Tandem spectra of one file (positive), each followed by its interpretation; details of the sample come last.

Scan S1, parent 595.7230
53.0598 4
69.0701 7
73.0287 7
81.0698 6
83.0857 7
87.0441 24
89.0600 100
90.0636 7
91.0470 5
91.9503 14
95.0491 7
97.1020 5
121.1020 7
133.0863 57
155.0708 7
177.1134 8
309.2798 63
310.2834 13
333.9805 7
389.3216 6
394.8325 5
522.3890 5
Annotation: Fragments with one fitting formula: 121.1020 C9H13+, 97.1020 C7H13+, 89.0600 C4H9O2+, 87.0441 C4H7O2+, 83.0857 C6H11+, 81.0698 C6H9+, 73.0287 C3H5O2+, 69.0701 C5H9+. Commonly read as 89.0600 (polyethylene glycol unit), though other structures fit. The spectrum may be mixed. tR 222 s. Energy setting: 27.5.

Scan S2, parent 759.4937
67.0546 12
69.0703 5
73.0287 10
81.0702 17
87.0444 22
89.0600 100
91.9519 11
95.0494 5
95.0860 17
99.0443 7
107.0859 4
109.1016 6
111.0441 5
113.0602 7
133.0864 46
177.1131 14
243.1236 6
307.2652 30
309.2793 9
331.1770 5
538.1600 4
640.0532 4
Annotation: Fragments with one fitting formula: 109.1016 C8H13+, 95.0860 C7H11+, 89.0600 C4H9O2+, 87.0444 C4H7O2+, 81.0702 C6H9+, 73.0287 C3H5O2+, 67.0546 C5H7+. Commonly read as 89.0600 (polyethylene glycol unit), though other structures fit. tR 187 s. Energy setting: 27.5.

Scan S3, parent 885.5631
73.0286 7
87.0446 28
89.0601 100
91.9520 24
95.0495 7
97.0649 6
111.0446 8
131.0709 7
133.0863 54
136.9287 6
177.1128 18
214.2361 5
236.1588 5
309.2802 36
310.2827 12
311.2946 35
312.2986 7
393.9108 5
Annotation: Fragments with one fitting formula: 89.0601 C4H9O2+, 87.0446 C4H7O2+, 73.0286 C3H5O2+. Commonly read as 89.0601 (polyethylene glycol unit), though other structures fit. The spectrum may be mixed. tR 225 s. Energy setting: 27.5.

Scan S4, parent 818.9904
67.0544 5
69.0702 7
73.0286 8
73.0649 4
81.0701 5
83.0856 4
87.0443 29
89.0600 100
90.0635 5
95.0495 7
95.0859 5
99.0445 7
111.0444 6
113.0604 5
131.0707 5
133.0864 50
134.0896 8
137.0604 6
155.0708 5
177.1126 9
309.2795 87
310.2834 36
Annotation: Fragments with one fitting formula: 95.0859 C7H11+, 89.0600 C4H9O2+, 87.0443 C4H7O2+, 81.0701 C6H9+, 73.0286 C3H5O2+, 69.0702 C5H9+. Commonly read as 89.0600 (polyethylene glycol unit), though other structures fit. The spectrum may be mixed. tR 222 s. Energy setting: 27.5.

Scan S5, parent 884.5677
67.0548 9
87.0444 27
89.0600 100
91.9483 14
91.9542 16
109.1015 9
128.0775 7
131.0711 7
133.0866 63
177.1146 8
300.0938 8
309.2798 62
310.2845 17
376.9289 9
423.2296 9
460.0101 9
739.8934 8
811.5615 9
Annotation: Fragments with one fitting formula: 109.1015 C8H13+, 89.0600 C4H9O2+, 87.0444 C4H7O2+, 67.0548 C5H7+. Commonly read as 89.0600 (polyethylene glycol unit), though other structures fit. tR 227 s. Energy setting: 27.5.

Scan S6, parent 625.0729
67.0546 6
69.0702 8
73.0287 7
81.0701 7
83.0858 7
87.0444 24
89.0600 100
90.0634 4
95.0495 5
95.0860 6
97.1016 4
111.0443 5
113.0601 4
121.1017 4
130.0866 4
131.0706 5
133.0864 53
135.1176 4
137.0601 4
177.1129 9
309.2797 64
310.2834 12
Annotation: Fragments with one fitting formula: 95.0860 C7H11+, 89.0600 C4H9O2+, 87.0444 C4H7O2+, 83.0858 C6H11+, 81.0701 C6H9+, 73.0287 C3H5O2+, 69.0702 C5H9+, 67.0546 C5H7+. Commonly read as 89.0600 (polyethylene glycol unit), though other structures fit. tR 215 s. Energy setting: 27.5.

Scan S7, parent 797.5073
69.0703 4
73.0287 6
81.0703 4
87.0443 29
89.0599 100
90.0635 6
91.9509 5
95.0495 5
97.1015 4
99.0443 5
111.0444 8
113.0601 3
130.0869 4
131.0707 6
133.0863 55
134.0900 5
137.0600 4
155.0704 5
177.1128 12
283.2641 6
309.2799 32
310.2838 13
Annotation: Fragments with one fitting formula: 89.0599 C4H9O2+, 87.0443 C4H7O2+, 73.0287 C3H5O2+. Commonly read as 89.0599 (polyethylene glycol unit), though other structures fit. tR 184 s. Energy setting: 27.5.

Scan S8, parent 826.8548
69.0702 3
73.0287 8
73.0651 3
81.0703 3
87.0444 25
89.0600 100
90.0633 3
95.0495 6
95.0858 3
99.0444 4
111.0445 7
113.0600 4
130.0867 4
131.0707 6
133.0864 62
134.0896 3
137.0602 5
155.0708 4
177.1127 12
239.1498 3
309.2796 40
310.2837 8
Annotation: Fragments with one fitting formula: 89.0600 C4H9O2+, 87.0444 C4H7O2+, 73.0287 C3H5O2+. Commonly read as 89.0600 (polyethylene glycol unit), though other structures fit. tR 198 s. Energy setting: 27.5.

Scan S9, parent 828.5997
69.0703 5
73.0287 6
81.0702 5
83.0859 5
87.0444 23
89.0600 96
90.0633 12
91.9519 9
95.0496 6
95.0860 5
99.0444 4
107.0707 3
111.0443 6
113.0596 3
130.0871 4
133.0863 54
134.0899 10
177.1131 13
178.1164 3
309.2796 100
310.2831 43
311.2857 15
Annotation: Tentatively CCCCCCCCC=CCCCCCCCC(=O)OCCOCCOCCOCCOCCOCCOCCOCCOCCOCCOCCOCCO or a related isomer (C42H82O14, [M+NH4]+). Estimated probability 0.65. The spectrum may be mixed. tR 221 s. Energy setting: 27.5.
Chance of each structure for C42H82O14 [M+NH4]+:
- CCCCCCCCC=CCCCCCCCC(=O)OCCOCCOCCOCCOCCOCCOCCOCCOCCOCCOCCOCCO: 0.65
- other: 0.35
Peaks:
- 69.0703 C5H9+
- 73.0287 C3H5O2+
- 81.0702 C6H9+
- 83.0859 C6H11+
- 87.0444 C4H7O2+
- 89.0600 C4H9O2+
- 95.0496 C6H7O+
- 95.0860 C7H11+
- 111.0443 C6H7O2+
- 133.0863 C6H13O3+
- 177.1131 C8H17O4+
- 309.2796 C20H37O2+

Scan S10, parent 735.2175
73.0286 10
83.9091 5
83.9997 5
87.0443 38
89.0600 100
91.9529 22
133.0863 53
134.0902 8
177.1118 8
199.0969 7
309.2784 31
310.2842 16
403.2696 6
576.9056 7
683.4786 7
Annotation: Fragments with one fitting formula: 89.0600 C4H9O2+, 87.0443 C4H7O2+, 73.0286 C3H5O2+. Commonly read as 89.0600 (polyethylene glycol unit), though other structures fit. tR 190 s. Energy setting: 27.5.

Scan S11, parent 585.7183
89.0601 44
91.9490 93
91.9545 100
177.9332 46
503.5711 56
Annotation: Likely inorganic or metal-containing ion. Estimated probability 0.65. tR 190 s. Energy setting: 27.5.

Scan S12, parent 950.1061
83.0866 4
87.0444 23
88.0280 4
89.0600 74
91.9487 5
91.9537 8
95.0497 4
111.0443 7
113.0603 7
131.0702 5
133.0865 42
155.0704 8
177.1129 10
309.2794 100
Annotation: Fragments with one fitting formula: 89.0600 C4H9O2+, 87.0444 C4H7O2+. Commonly read as 89.0600 (polyethylene glycol unit), though other structures fit. tR 214 s. Energy setting: 27.5.

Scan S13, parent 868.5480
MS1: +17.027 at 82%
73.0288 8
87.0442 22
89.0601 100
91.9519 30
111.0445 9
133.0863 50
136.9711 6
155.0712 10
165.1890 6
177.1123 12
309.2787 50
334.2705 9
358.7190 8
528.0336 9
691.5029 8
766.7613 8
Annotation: Fragments with one fitting formula: 89.0601 C4H9O2+, 87.0442 C4H7O2+, 73.0288 C3H5O2+. Commonly read as 89.0601 (polyethylene glycol unit), though other structures fit. tR 221 s. Energy setting: 27.5.

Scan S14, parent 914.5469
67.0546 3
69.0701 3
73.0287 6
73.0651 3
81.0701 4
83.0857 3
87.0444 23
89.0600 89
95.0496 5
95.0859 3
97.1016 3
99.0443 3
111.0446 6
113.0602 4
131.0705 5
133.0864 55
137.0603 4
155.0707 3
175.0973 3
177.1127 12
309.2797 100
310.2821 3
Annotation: Fragments with one fitting formula: 89.0600 C4H9O2+, 87.0444 C4H7O2+, 73.0287 C3H5O2+. Commonly read as 89.0600 (polyethylene glycol unit), though other structures fit. The spectrum may be mixed. tR 210 s. Energy setting: 27.5.

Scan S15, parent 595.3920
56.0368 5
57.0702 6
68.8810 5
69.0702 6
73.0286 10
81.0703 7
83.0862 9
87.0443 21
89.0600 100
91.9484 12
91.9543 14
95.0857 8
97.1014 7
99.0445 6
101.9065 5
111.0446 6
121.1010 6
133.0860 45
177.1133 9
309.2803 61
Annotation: Fragments with one fitting formula: 97.1014 C7H13+, 95.0857 C7H11+, 89.0600 C4H9O2+, 87.0443 C4H7O2+, 83.0862 C6H11+, 81.0703 C6H9+, 73.0286 C3H5O2+, 69.0702 C5H9+, 57.0702 C4H9+. Commonly read as 89.0600 (polyethylene glycol unit), though other structures fit. tR 222 s. Energy setting: 27.5.

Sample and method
Organism or sample type: Mus musculus
MS platform: Thermo Q Exactive Orbitrap
Material: blood plasma
Treatment: vehicle
Medium: linoleic acid-enriched diet
This injection: sample source: Plasma; diet: LA; chromatography: Reversed phase; Thermo Acclaim C30 (150 x 2.1mm,3um)
Title: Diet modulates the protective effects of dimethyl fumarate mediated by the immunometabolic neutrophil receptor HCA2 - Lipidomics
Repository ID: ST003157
